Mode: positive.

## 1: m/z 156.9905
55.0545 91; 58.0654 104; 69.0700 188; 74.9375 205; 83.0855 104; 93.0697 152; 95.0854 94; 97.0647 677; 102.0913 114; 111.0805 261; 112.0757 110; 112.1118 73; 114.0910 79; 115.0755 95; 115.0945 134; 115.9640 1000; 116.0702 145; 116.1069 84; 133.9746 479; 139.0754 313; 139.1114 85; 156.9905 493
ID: Reads as inorganic or metal-containing ion. A better scan would help confirm this. (p = 0.78). tR 7.8 min.

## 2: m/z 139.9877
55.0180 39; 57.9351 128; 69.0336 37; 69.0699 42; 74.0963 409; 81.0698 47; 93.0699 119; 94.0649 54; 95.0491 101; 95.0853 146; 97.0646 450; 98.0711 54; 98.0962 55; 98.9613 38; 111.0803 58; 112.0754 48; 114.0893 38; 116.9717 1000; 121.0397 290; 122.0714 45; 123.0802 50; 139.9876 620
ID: Reads as inorganic or metal-containing ion. A better scan would help confirm this. (p = 0.78). tR 8.2 min.

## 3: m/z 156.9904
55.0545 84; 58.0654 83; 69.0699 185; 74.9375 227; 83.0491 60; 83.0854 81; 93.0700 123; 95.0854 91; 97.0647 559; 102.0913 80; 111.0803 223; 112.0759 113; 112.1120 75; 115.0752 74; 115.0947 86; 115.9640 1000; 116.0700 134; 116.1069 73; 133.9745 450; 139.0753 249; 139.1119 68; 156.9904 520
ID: Reads as inorganic or metal-containing ion. A better scan would help confirm this. (p = 0.78). tR 8.0 min.

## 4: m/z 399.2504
55.0545 254 (C4H7+); 57.0701 721 (C4H9+ (*CCCC)); 59.0494 66 (C3H7O+); 67.0543 50 (C5H7+); 81.0697 43 (C6H9+); 83.0854 356 (C6H11+); 95.0854 45 (C7H11+); 97.1012 46 (C7H13+); 98.9841 133 (H4O4P+); 101.0960 457 (C6H13O+ (*CCOCCCC)); 109.1011 79 (C8H13+); 124.9997 49 (C2H6O4P+); 125.0959 45 (C8H13O+); 142.1227 81; 143.0102 161 (C2H8O5P+); 199.0728 1000 (C6H16O5P+); 200.0766 46; 243.0989 33; 299.1614 508 (C12H28O6P+ (*OP(=O)(OCCOCCCC)OCCOCCCC)); 300.1649 47; 311.2937 78; 399.2465 117 (precursor)
ID: [M+H]+ of C18H39O7P, probably Tri(butoxyethyl)phosphate, CCCCOCCOP(=O)(OCCOCCCC)OCCOCCCC. (p = 0.79). tR 8.0 min.
Structure candidates for C18H39O7P [M+H]+, most likely first: Tri(butoxyethyl)phosphate, CCCCOCCOP(=O)(OCCOCCCC)OCCOCCCC, p=79%; something else, p=21%

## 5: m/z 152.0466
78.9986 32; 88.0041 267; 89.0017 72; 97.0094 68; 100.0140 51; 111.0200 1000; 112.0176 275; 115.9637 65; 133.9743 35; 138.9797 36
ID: Candidate ion formulas, none certain: C9H7NNa+, score 0.08. tR 8.3 min.

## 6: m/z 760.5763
57.0701 200 (C4H9+); 59.0493 37; 69.0699 44 (C5H9+); 71.0855 221 (C5H11+); 73.0647 74 (C4H9O+); 81.0699 49 (C6H9+); 83.0854 74 (C6H11+); 85.1011 161 (C6H13+); 87.0440 136 (C4H7O2+); 89.0596 1000 (C4H9O2+); 95.0854 49 (C7H11+); 97.1012 57 (C7H13+); 107.0853 46 (C8H11+); 109.1011 42 (C8H13+); 117.0907 82 (C6H13O2+); 130.0860 86; 133.0857 575 (C6H13O3+); 177.1120 202 (C8H17O4+); 221.1380 42 (C10H21O5+); 227.1274 38; 285.2781 38; 547.3314 44 (C24H51O13+)
ID: Tentatively CCCCCCCCCCCCCCOCCOCCOCCOCCOCCOCCOCCOCCOCCOCCOCCOCCO or a related isomer (C38H78O13, [M+NH4]+). (p = 0.51). tR 8.0 min.
Structure candidates for C38H78O13 [M+NH4]+, most likely first: CCCCCCCCCCCCCCOCCOCCOCCOCCOCCOCCOCCOCCOCCOCCOCCOCCO, p=51%; something else, p=49%

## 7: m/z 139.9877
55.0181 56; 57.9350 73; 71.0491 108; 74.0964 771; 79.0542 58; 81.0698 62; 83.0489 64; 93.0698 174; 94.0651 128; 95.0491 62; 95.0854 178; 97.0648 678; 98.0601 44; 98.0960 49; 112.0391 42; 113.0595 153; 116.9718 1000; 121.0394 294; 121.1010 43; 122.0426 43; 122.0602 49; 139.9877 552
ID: Reads as inorganic or metal-containing ion. A better scan would help confirm this. (p = 0.78). tR 8.0 min.

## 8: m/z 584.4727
57.0701 42 (C4H9+); 59.0493 22; 71.0855 53 (C5H11+); 85.1011 41 (C6H13+); 87.0440 40; 89.0596 1000 (C4H9O2+); 107.0701 22; 130.0862 65; 133.0858 668 (C6H13O3+); 134.0892 24; 177.1119 219 (C8H17O4+); 221.1381 31; 283.1751 33; 327.2006 30; 371.2269 349 (C16H35O9+); 372.2304 31
ID: Tentatively CCCCCCCCCCCCCCOCCOCCOCCOCCOCCOCCOCCOCCO or a related isomer (C30H62O9, [M+NH4]+). (p = 0.59). tR 7.9 min.
Structure candidates for C30H62O9 [M+NH4]+, most likely first: CCCCCCCCCCCCCCOCCOCCOCCOCCOCCOCCOCCOCCO, p=59%; something else, p=41%

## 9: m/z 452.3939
57.0701 231 (C4H9+); 69.0699 58 (C5H9+); 71.0855 250 (C5H11+); 73.0647 37; 81.0699 47 (C6H9+); 83.0854 50 (C6H11+); 85.1011 162 (C6H13+); 89.0596 1000; 95.0855 59 (C7H11+); 97.1012 51 (C7H13+); 99.1168 30; 107.0702 35; 109.1010 34; 130.0862 74; 133.0858 553; 151.0965 41 (C6H15O4+); 177.1120 113; 195.1224 34; 239.1486 348 (C10H23O6+); 285.2789 37; 435.3684 243 (C24H51O6+ (NH3 lost)); 436.3710 37
ID: Tentatively CCCCCCCCCCCCCCOCCOCCOCCOCCOCCO or a related isomer (C24H50O6, [M+NH4]+). (p = 0.54). tR 8.1 min.
Structure candidates for C24H50O6 [M+NH4]+, most likely first: CCCCCCCCCCCCCCOCCOCCOCCOCCOCCO, p=54%; something else, p=46%

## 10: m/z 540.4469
57.0701 42 (C4H9+); 71.0855 46 (C5H11+); 85.1011 39; 87.0439 32; 89.0596 1000; 90.0629 22; 107.0702 24; 130.0861 65; 133.0857 704; 134.0891 24; 177.1119 192; 221.1379 27; 239.1484 33; 283.1748 33; 327.2008 441 (C14H31O8+); 328.2043 33
ID: Tentatively CCCCCCCCCCCCCCOCCOCCOCCOCCOCCOCCOCCO or a related isomer (C28H58O8, [M+NH4]+). (p = 0.60). tR 7.9 min.
Structure candidates for C28H58O8 [M+NH4]+, most likely first: CCCCCCCCCCCCCCOCCOCCOCCOCCOCCOCCOCCO, p=60%; something else, p=40%

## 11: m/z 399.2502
55.0545 293 (C4H7+); 57.0701 720 (C4H9+ (*CCCC)); 59.0494 72 (C3H7O+); 69.0699 50 (C5H9+); 81.0698 62 (C6H9+); 83.0854 349 (C6H11+); 95.0855 83 (C7H11+); 98.9840 155 (H4O4P+); 101.0960 456 (C6H13O+ (*CCOCCCC)); 107.0855 45 (C8H11+); 109.1010 86 (C8H13+); 124.9998 58 (C2H6O4P+); 135.1165 46 (C10H15+); 142.1225 77; 143.0102 156 (C2H8O5P+); 199.0728 1000 (C6H16O5P+); 299.1613 473 (C12H28O6P+ (*OP(=O)(OCCOCCCC)OCCOCCCC)); 311.2947 56; 353.3198 59; 359.2165 107; 381.3109 47; 399.2485 98 (precursor)
ID: [M+H]+ of C18H39O7P, probably Tri(butoxyethyl)phosphate, CCCCOCCOP(=O)(OCCOCCCC)OCCOCCCC. Likely class: Organic phosphoric acids and derivatives. (p = 0.78). tR 8.4 min.
Structure candidates for C18H39O7P [M+H]+, most likely first: Tri(butoxyethyl)phosphate, CCCCOCCOP(=O)(OCCOCCCC)OCCOCCCC, p=78%; something else, p=22%

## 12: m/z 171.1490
55.0545 37 (C4H7+); 57.0337 15; 57.0701 91 (C4H9+); 69.0697 18; 71.0491 16; 72.0444 366 (C3H6NO+ (C6H13N lost)); 73.0284 87; 83.0854 99 (C6H11+ (C3H8N2O lost)); 84.0443 164 (C4H6NO+ (C5H13N lost)); 89.0708 683 (C3H9N2O+ (C6H10 lost)); 90.0744 15; 101.0598 29; 107.0854 24; 109.1011 25; 111.0804 19; 125.0959 23; 130.0498 302; 130.1590 26; 131.0532 14; 148.9770 18; 153.0904 23; 171.1495 1000 (precursor)
ID: Tentatively 3-Cyclohexyl-1,1-dimethylurea, CN(C)C(=O)NC1CCCCC1 or a related isomer (C9H18N2O, [M+H]+). (p = 0.50). tR 8.3 min.
Structure candidates for C9H18N2O [M+H]+, most likely first: 3-Cyclohexyl-1,1-dimethylurea, CN(C)C(=O)NC1CCCCC1, p=26%; something else, p=74%

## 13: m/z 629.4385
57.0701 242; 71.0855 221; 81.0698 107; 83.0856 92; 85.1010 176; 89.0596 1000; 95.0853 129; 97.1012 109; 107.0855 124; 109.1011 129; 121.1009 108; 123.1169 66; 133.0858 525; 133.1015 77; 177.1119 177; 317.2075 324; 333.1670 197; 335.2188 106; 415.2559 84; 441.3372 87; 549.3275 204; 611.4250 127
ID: By mass alone: 133.1015 C10H13+, 133.0858 C6H13O3+, 123.1169 C9H15+, 121.1009 C9H13+, 109.1011 C8H13+, 107.0855 C8H11+, 97.1012 C7H13+, 95.0853 C7H11+, 89.0596 C4H9O2+, 85.1010 C6H13+, 83.0856 C6H11+, 81.0698 C6H9+, 71.0855 C5H11+, 57.0701 C4H9+. Often a marker: 133.0858 (polyethylene glycol unit), 89.0596 (polyethylene glycol unit); isomers are possible. tR 8.2 min.

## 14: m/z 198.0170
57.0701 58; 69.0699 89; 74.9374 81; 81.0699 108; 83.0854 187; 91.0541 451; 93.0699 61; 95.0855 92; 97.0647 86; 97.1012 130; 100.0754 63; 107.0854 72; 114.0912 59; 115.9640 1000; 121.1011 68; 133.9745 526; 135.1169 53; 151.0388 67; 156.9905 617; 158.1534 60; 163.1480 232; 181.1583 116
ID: No annotation. tR 8.5 min.

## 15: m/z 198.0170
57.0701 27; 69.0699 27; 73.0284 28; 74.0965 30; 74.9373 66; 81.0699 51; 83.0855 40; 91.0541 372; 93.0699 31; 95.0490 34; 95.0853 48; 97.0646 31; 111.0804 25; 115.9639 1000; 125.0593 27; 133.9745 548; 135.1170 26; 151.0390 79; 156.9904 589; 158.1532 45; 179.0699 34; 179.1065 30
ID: No annotation. tR 8.2 min.

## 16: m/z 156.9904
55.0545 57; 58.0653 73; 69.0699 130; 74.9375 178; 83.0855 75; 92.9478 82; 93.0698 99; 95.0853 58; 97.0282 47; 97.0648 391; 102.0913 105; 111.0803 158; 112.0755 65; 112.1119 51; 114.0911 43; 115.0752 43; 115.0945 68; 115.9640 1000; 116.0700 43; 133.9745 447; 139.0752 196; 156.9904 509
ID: Unknown. tR 8.4 min.

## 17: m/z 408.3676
57.0701 41 (C4H9+); 71.0855 41 (C5H11+); 85.1012 22; 89.0596 862; 107.0701 85 (C4H11O3+); 130.0862 46; 133.0857 445; 151.0963 74 (C6H15O4+); 177.1119 87; 195.1225 1000 (C8H19O5+); 196.1260 52; 257.0440 25
ID: Tentatively 2-[2-[2-(2-tetradecoxyethoxy)ethoxy]ethoxy]ethanol, CCCCCCCCCCCCCCOCCOCCOCCOCCO or a related isomer (C22H46O5, [M+NH4]+). (p = 0.64). tR 8.0 min.
Structure candidates for C22H46O5 [M+NH4]+, most likely first: 2-[2-[2-(2-tetradecoxyethoxy)ethoxy]ethoxy]ethanol, CCCCCCCCCCCCCCOCCOCCOCCOCCO, p=64%; something else, p=36%

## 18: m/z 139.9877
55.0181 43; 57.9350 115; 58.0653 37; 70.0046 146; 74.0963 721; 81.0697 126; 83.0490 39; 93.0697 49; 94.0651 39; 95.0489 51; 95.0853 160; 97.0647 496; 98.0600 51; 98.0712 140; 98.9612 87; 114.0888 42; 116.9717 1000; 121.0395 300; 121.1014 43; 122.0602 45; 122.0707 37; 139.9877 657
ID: Reads as inorganic or metal-containing ion. A better scan would help confirm this. (p = 0.78). tR 8.4 min.

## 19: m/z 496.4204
57.0701 214 (C4H9+); 69.0699 43 (C5H9+); 71.0855 254 (C5H11+); 73.0648 38; 83.0854 44 (C6H11+); 85.1011 172 (C6H13+); 89.0596 1000; 95.0855 35; 97.1011 51 (C7H13+); 99.1168 26; 111.1168 30; 117.0910 28; 130.0861 67; 133.0857 547; 139.0753 52 (C8H11O2+); 167.0702 36; 177.1119 185; 195.1224 27; 283.1747 249 (C12H27O7+); 285.2784 54; 479.3937 194 (C26H55O7+ (NH3 lost)); 480.3979 26
ID: Tentatively 3,6,9,12,15,18-Hexaoxadotriacontan-1-ol, CCCCCCCCCCCCCCOCCOCCOCCOCCOCCOCCO or a related isomer (C26H54O7, [M+NH4]+). (p = 0.57). tR 8.1 min.
Structure candidates for C26H54O7 [M+NH4]+, most likely first: 3,6,9,12,15,18-Hexaoxadotriacontan-1-ol, CCCCCCCCCCCCCCOCCOCCOCCOCCOCCOCCO, p=57%; something else, p=43%

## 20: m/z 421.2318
57.0701 112 (C4H9+ (*CCCC)); 69.0699 31 (C5H9+); 71.0855 33 (C5H11+); 81.0699 33 (C6H9+); 85.1012 30 (C6H13+); 89.0596 37 (C4H9O2+); 95.0853 35 (C7H11+); 97.1012 23 (C7H13+); 107.0855 23 (C8H11+); 109.1013 38 (C8H13+); 111.0439 25 (C6H7O2+); 121.1011 36 (C9H13+); 133.1013 27 (C10H13+); 141.0882 24 (C6H14NaO2+); 146.9816 307 (C2H5NaO4P+); 147.1169 26 (C11H15+); 171.1377 535 (C10H19O2+); 172.1411 76; 203.0448 60 (C6H13NaO4P+); 221.0549 121 (C6H15NaO5P+); 321.1434 312 (C12H27NaO6P+); 421.2323 1000 (precursor)
ID: [M+Na]+ of C18H39O7P, probably Tri(butoxyethyl)phosphate, CCCCOCCOP(=O)(OCCOCCCC)OCCOCCCC. (p = 0.84). tR 8.4 min.
Structure candidates for C18H39O7P [M+Na]+, most likely first: Tri(butoxyethyl)phosphate, CCCCOCCOP(=O)(OCCOCCCC)OCCOCCCC, p=84%; something else, p=16%

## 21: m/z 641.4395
69.0699 360 (C5H9+); 81.0698 552 (C6H9+); 83.0854 316 (C6H11+); 85.1010 238 (C6H13+); 89.0596 359; 93.0697 282 (C7H9+); 95.0855 651 (C7H11+); 97.1010 258 (C7H13+); 107.0852 428 (C8H11+); 109.1010 542 (C8H13+); 119.0858 245 (C9H11+); 121.1010 411 (C9H13+); 123.1167 267 (C9H15+); 133.1008 294 (C10H13+); 137.1323 353 (C10H17+); 147.1168 253 (C11H15+); 155.1428 242 (C10H19O+); 283.2621 296 (C18H35O2+); 435.3244 613 (C30H43O2+); 453.3345 507 (C30H45O3+); 623.4285 556 (C39H59O6+ (H2O lost)); 641.4404 1000 (precursor)
ID: Ion formula probably C39H61O7+. (p = 0.87). tR 8.1 min.

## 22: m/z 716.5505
57.0701 23; 71.0855 28; 85.1011 23; 87.0440 87 (C4H7O2+); 89.0596 1000 (C4H9O2+); 90.0629 23; 107.0702 23; 130.0862 72; 131.0702 35; 133.0858 696 (C6H13O3+); 134.0891 24; 175.0964 22; 177.1119 245 (C8H17O4+); 221.1380 42 (C10H21O5+); 283.1747 30; 503.3058 180 (C22H47O12+); 504.3092 26; 716.5564 31 (precursor)
ID: Likely formula C36H74O12 ([M+NH4]+, ion C36H78NO12+). (p = 0.77). tR 7.8 min.
Structure candidates for C36H74O12 [M+NH4]+, most likely first: CCCCCCCCCCCCCCOCCOCCOCCOCCOCCOCCOCCOCCOCCOCCOCCO, p=46%; something else, p=54%

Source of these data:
Source given for the study: built environment
Acquired on: Q Exactive
Extract: 50% ethanol
Surface location: floor_addIfOfficeOrLab
Material: metal surface swab
Setting: teaching building
Method: C18 positive ESI Q Exactive Plus
Study: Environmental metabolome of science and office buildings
Tags: built environment
